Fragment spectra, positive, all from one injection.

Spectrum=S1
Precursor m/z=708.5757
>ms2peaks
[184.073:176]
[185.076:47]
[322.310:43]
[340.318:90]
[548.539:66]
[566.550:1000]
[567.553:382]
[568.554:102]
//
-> Best ion formula, uncertain: C42H78NO7+. RT = 8.4 min.
Peaks:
- 184.073 C9H12O4+•
- 322.310 C21H40NO+
- 340.318 C21H42NO2+
- 548.539 C36H70NO2+
- 566.550 C36H72NO3+

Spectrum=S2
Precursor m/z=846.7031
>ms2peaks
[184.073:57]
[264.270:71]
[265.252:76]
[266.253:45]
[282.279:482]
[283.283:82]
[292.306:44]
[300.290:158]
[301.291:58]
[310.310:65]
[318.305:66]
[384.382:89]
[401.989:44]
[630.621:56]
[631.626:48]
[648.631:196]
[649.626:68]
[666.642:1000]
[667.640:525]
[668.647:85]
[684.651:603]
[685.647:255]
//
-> Composition C48H96NO10+; not identified further. Likely class: Sphingolipids. RT = 8.4 min.
Peaks:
- 265.252 C18H33O+
- 282.279 C18H36NO+
- 300.290 C18H38NO2+
- 310.310 C20H40NO+
- 384.382 C24H50NO2+
- 649.626 C46H81O+
- 667.640 C46H83O2+
- 684.651 C42H86NO5+
- 685.647 C46H85O3+

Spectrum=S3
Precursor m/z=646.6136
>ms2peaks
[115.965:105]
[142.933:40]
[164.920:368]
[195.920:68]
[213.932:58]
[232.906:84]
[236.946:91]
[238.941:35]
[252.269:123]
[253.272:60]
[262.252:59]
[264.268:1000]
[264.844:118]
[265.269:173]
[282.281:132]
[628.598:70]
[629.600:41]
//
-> Composition C42H80NO3+; not identified further. A better scan would help confirm this. RT = 9.1 min

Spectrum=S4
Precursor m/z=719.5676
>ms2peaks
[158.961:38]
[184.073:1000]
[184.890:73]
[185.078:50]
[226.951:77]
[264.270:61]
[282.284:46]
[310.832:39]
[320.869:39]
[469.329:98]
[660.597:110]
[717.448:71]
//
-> Probably SM 34:1;O3, C39H79N2O7P, as [M+H]+. RT = 9.7 min.
Peaks:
- 184.073 C5H15NO4P+
- 469.329 C23H50O7P+

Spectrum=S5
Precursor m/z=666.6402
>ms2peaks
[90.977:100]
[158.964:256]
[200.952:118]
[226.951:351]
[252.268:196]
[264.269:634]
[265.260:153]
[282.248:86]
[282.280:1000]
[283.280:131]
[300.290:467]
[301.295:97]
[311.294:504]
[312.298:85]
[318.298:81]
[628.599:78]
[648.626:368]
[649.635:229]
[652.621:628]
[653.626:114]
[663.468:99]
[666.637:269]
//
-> Likely formula C42H83NO4 ([M+H]+, ion C42H84NO4+). RT = 10.0 min.
Peaks:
- 252.268 C17H34N+
- 264.269 C18H34N+
- 282.280 C18H36NO+
- 311.294 C20H39O2+
- 318.298 C18H40NO3+
- 648.626 C42H82NO3+ loss of H2O
- 652.621 C41H82NO4+ loss of CH2
- 666.637 C42H84NO4+ (precursor)

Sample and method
Species: Mus musculus
Mass spectrometer: maXis
Sex: female
Treatment: Salmonella infection
Method: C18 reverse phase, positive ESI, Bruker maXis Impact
Extract: 50% methanol
Time: day 10
Health: healthy
Material: feces
Study: SEED - Mouse Fecal Samples
